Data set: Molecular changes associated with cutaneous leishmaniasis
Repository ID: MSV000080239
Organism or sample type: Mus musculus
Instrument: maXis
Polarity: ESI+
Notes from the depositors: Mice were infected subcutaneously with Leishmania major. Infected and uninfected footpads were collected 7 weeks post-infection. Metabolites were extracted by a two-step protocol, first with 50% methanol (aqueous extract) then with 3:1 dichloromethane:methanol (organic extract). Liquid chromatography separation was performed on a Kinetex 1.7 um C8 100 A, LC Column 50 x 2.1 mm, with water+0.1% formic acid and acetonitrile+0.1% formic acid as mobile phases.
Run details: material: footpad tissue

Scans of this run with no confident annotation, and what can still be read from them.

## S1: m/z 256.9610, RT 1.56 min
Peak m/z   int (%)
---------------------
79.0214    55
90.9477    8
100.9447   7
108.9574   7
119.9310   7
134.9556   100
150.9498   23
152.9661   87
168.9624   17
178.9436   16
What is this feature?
Reads as inorganic or metal-containing ion. Estimated probability 0.80.

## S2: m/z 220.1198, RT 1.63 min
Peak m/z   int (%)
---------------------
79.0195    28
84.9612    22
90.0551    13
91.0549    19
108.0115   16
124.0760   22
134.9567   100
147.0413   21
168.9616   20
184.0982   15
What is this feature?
Tentative composition C9H18NO5+. This scan alone may not settle the call. Some main peaks are unassigned, so the spectrum may be mixed.

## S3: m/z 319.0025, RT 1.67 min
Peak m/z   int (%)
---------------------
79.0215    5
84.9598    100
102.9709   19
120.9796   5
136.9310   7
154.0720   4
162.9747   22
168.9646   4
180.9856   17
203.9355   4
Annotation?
Reads as inorganic or metal-containing ion. This scan alone may not settle the call. Estimated probability 0.78.

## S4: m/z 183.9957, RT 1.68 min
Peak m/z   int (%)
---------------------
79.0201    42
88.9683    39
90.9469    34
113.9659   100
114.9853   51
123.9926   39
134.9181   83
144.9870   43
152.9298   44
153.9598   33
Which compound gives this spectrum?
Reads as inorganic or metal-containing ion. This scan alone may not settle the call. Estimated probability 0.78.

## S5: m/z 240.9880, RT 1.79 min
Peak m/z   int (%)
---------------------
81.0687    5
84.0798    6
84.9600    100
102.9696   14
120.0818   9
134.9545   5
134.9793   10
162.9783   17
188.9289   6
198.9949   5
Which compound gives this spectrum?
Reads as inorganic or metal-containing ion. This scan alone may not settle the call. Estimated probability 0.78.

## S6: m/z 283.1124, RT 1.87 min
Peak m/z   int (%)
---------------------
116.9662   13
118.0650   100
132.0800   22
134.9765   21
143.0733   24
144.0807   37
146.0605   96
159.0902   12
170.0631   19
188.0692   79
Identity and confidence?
Formula candidates: C13H19N2O3S+ 0.11. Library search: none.

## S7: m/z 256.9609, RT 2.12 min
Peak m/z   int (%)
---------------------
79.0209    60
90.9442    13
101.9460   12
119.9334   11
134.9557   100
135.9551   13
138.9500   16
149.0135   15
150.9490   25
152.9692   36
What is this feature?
Reads as inorganic or metal-containing ion. Estimated probability 0.80.

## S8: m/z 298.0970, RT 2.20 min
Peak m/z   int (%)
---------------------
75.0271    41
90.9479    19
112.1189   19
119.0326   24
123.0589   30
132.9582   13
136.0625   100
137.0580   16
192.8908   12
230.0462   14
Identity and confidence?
Tentatively 5'-methylthioadenosine, CSCC1OC(n2cnc3c(N)ncnc32)C(O)C1O or a related isomer (C11H15N5O3S, [M+H]+). Class: 5'-deoxyribonucleosides. Estimated probability 0.56.
Ranked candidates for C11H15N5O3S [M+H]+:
5'-methylthioadenosine, CSCC1OC(n2cnc3c(N)ncnc32)C(O)C1O 35%
not listed 65%
Peaks:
136.0625: C5H6N5+
123.0589: C3H11N2OS+
75.0271: C3H7S+

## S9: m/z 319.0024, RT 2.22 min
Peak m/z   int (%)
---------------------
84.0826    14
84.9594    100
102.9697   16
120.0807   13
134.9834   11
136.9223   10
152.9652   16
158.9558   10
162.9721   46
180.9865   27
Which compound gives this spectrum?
Small ions: 84.0826 C5H10N+. Formula: undetermined. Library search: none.

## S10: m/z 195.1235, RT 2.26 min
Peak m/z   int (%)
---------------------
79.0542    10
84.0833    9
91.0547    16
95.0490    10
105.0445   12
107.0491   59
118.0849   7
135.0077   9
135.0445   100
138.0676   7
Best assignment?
Small ions: 118.0849 C5H12NO2+. Formula candidates: C9H15N4O+ 0.19. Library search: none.

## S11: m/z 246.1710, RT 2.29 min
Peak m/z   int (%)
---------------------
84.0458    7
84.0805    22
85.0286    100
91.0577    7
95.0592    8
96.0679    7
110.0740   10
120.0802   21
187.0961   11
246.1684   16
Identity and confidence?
Tentative composition C12H24NO4+. Estimated probability 0.83.
Peaks:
246.1684: C12H24NO4+ (precursor)
187.0961: C9H15O4+
120.0802: C8H10N+
85.0286: C4H5O2+
84.0805: C5H10N+
84.0458: C4H6NO+

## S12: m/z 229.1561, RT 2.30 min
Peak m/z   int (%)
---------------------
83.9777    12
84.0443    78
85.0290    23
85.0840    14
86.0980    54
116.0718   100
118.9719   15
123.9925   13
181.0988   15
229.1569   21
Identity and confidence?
Likely formula C11H20N2O3 ([M+H]+, ion C11H21N2O3+). This scan alone may not settle the call. Estimated probability 0.78.
Peaks:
229.1569: C11H21N2O3+ (precursor)
181.0988: C9H13N2O2+
116.0718: C5H10NO2+
86.0980: C5H12N+
85.0290: C4H5O2+
84.0443: C4H6NO+

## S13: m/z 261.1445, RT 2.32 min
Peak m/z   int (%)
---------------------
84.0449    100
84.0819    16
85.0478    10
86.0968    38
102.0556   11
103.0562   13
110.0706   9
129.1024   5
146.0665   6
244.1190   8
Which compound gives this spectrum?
Likely formula C11H20N2O5 ([M+H]+, ion C11H21N2O5+). Estimated probability 0.83.
Ranked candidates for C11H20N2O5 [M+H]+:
gamma-Glu-Ile, CCC(C)C(NC(=O)CCC(N)C(=O)O)C(=O)O 6%
Glu-Leu, CC(C)CC(NC(=O)C(N)CCC(=O)O)C(=O)O 4%
not listed 90%
Peaks:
244.1190: C11H18NO5+
129.1024: C6H13N2O+
103.0562: C8H7+
102.0556: C4H8NO2+
86.0968: C5H12N+
84.0819: C5H10N+
84.0449: C4H6NO+

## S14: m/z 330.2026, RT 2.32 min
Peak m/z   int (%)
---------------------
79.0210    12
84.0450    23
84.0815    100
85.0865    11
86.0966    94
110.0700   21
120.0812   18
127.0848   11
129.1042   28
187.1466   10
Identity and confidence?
Small ions: 129.1042 C6H13N2O+, 86.0966 C5H12N+, 84.0815 C5H10N+. Often a marker: 86.0966 (leucine or isoleucine immonium), 84.0815 (lysine or pipecolate immonium); isomers are possible. Formula candidates: C15H28N3O5+ 0.20. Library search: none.

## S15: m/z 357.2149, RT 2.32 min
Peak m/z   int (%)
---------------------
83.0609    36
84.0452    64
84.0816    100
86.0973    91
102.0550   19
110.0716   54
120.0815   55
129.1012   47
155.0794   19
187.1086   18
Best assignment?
Small ions: 102.0550 C4H8NO2+, 86.0973 C5H12N+, 84.0816 C5H10N+, 84.0452 C4H6NO+. Often a marker: 86.0973 (leucine or isoleucine immonium), 84.0816 (lysine or pipecolate immonium), 84.0452 (glutamate or glutamine fragment); isomers are possible. Formula: undetermined. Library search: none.

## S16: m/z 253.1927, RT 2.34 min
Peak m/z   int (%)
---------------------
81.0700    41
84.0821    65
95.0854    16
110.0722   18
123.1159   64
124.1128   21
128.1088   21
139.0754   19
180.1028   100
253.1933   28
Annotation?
Likely formula C14H24N2O2 ([M+H]+, ion C14H25N2O2+). This scan alone may not settle the call. Estimated probability 0.73.
Ranked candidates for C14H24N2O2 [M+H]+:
CC1CC(=O)N(C2CC(C)(C)NC(C)(C)C2)C1=O 17%
1-(2,2,6,6-tetramethylpiperidin-4-yl)piperidine-2,6-dione, CC1(C)CC(N2C(=O)CCCC2=O)CC(C)(C)N1 15%
not listed 68%
Peaks:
253.1933: C14H25N2O2+ (precursor)
180.1028: C10H14NO2+
139.0754: C8H11O2+
128.1088: C7H14NO+
124.1128: C8H14N+
123.1159: C9H15+
95.0854: C7H11+
84.0821: C5H10N+
81.0700: C6H9+

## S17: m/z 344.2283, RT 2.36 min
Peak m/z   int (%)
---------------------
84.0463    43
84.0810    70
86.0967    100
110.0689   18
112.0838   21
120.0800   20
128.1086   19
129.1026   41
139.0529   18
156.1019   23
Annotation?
Tentative composition C14H34NO8+. This scan alone may not settle the call. Estimated probability 0.88.
Peaks:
156.1019: C8H14NO2+
139.0529: C11H7+

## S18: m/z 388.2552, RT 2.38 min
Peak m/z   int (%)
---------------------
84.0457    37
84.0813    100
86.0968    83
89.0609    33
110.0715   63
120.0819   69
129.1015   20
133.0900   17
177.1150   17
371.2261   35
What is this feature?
Small ions: 89.0609 C4H9O2+, 86.0968 C5H12N+, 84.0813 C5H10N+, 84.0457 C4H6NO+. Often a marker: 89.0609 (polyethylene glycol unit), 86.0968 (leucine or isoleucine immonium), 84.0813 (lysine or pipecolate immonium); isomers are possible. Formula: undetermined. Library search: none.

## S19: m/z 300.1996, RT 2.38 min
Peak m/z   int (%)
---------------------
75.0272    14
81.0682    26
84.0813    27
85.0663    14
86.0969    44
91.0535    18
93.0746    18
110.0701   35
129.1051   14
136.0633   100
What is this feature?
Tentative composition C13H26N5O3+. This spectrum alone may not be enough to confirm it. Estimated probability 0.67.
Peaks:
136.0633: C5H6N5+
110.0701: C5H8N3+
91.0535: C7H7+
86.0969: C5H12N+
85.0663: C5H9O+
84.0813: C5H10N+
81.0682: C6H9+

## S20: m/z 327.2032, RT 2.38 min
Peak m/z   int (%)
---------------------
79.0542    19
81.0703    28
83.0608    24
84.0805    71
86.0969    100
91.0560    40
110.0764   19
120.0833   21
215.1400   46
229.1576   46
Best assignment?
Small ions: 86.0969 C5H12N+, 84.0805 C5H10N+. Often a marker: 86.0969 (leucine or isoleucine immonium), 84.0805 (lysine or pipecolate immonium); isomers are possible. Formula: undetermined. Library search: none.

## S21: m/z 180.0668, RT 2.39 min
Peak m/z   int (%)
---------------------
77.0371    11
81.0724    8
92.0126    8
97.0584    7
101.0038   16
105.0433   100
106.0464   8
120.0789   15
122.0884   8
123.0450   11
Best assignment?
Likely formula C9H9NO3 ([M+H]+, ion C9H10NO3+). This scan alone may not settle the call. Estimated probability 0.91.
Ranked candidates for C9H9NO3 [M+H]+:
Hippuric acid, O=C(O)CNC(=O)c1ccccc1 23%
not listed 77%
Peaks:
123.0450: C7H7O2+
77.0371: C6H5+

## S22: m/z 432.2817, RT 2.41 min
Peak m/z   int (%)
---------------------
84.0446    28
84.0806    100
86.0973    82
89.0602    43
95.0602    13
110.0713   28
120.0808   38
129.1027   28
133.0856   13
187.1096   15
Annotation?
The ion is C18H42NO10+. This scan alone may not settle the call. Estimated probability 0.92.
Peaks:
133.0856: C6H13O3+
89.0602: C4H9O2+

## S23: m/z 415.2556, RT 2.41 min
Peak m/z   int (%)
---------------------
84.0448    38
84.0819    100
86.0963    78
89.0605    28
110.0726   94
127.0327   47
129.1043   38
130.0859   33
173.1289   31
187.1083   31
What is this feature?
Small ions: 129.1043 C6H13N2O+, 89.0605 C4H9O2+, 86.0963 C5H12N+, 84.0819 C5H10N+. Often a marker: 89.0605 (polyethylene glycol unit), 84.0819 (lysine or pipecolate immonium); isomers are possible. Formula: undetermined. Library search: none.

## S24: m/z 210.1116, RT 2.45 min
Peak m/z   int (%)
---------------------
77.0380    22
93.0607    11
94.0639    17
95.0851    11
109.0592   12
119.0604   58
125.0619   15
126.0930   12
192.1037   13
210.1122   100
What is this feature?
The ion is C9H17NNaO3+. This ion alone may not settle the call.

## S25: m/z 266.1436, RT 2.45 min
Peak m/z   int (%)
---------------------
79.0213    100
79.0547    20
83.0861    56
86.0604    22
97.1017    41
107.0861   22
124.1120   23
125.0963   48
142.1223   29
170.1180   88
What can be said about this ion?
Small ions: 97.1017 C7H13+, 86.0604 C4H8NO+, 83.0861 C6H11+. Formula candidates: C11H24NO4S+ 0.40. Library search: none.

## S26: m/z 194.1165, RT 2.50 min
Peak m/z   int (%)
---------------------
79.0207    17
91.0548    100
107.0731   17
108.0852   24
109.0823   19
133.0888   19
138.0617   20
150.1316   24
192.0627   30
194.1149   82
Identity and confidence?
Tentative composition C11H16NO2+. This ion alone may not settle the call.

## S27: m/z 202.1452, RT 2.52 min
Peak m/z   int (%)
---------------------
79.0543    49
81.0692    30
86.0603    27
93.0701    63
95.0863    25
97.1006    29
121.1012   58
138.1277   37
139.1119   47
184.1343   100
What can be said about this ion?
Likely formula C10H19NO3 ([M+H]+, ion C10H20NO3+). This scan alone may not settle the call. Estimated probability 0.89.
Ranked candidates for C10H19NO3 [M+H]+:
10-amino-10-oxodecanoic acid, NC(=O)CCCCCCCCC(=O)O 32%
not listed 68%
Peaks:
184.1343: C10H18NO2+
139.1119: C9H15O+
138.1277: C9H16N+
121.1012: C9H13+
97.1006: C7H13+
95.0863: C7H11+
93.0701: C7H9+
86.0603: C4H8NO+
81.0692: C6H9+
79.0543: C6H7+

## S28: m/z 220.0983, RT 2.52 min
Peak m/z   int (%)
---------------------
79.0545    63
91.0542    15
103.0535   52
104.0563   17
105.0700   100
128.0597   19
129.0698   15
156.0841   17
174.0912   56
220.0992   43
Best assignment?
Tentative composition C12H14NO3+. Estimated probability 0.83.
Peaks:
220.0992: C12H14NO3+ (precursor)
174.0912: C11H12NO+
129.0698: C10H9+
105.0700: C8H9+
103.0535: C8H7+
91.0542: C7H7+
79.0545: C6H7+

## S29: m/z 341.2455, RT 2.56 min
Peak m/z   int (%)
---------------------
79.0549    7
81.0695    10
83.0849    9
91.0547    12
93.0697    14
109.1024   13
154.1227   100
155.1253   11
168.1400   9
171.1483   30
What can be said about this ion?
Likely formula C18H32N2O4 ([M+H]+, ion C18H33N2O4+). Estimated probability 0.86.
Peaks:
171.1483: C9H19N2O+
168.1400: C10H18NO+
154.1227: C9H16NO+
109.1024: C8H13+
93.0697: C7H9+
91.0547: C7H7+
83.0849: C6H11+
81.0695: C6H9+
79.0549: C6H7+

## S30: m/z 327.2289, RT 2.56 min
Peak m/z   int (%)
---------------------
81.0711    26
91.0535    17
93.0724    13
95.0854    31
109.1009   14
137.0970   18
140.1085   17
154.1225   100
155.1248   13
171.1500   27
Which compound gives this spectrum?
Tentative composition C17H31N2O4+. Estimated probability 0.77.
Peaks:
171.1500: C9H19N2O+
154.1225: C9H16NO+
140.1085: C8H14NO+
137.0970: C9H13O+
109.1009: C8H13+
95.0854: C7H11+
91.0535: C7H7+
81.0711: C6H9+

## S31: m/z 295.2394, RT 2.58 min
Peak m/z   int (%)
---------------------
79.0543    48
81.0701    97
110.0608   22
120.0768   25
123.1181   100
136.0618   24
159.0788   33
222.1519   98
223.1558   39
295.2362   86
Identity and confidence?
Small ions: 123.1181 C9H15+. Formula candidates: C17H31N2O2+ 0.22. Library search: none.

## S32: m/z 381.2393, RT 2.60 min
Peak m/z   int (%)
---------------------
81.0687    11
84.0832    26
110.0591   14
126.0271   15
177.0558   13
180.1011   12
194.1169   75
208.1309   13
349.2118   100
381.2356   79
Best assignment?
Neutral losses: CH4O to 349.2118. Formula: undetermined. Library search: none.

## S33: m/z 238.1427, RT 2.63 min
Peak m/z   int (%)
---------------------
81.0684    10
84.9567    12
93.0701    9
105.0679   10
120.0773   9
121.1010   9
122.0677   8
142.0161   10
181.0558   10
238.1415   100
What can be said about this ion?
The ion is C11H21NNaO3+. This ion alone may not settle the call.

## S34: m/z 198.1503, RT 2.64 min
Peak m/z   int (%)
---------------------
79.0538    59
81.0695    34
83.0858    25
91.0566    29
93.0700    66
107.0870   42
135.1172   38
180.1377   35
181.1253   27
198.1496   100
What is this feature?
The ion is C11H20NO2+. This scan alone may not settle the call. Estimated probability 0.98.
Peaks:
198.1496: C11H20NO2+ (precursor)
180.1377: C11H18NO+
135.1172: C10H15+
107.0870: C8H11+
93.0700: C7H9+
83.0858: C6H11+
81.0695: C6H9+
79.0538: C6H7+
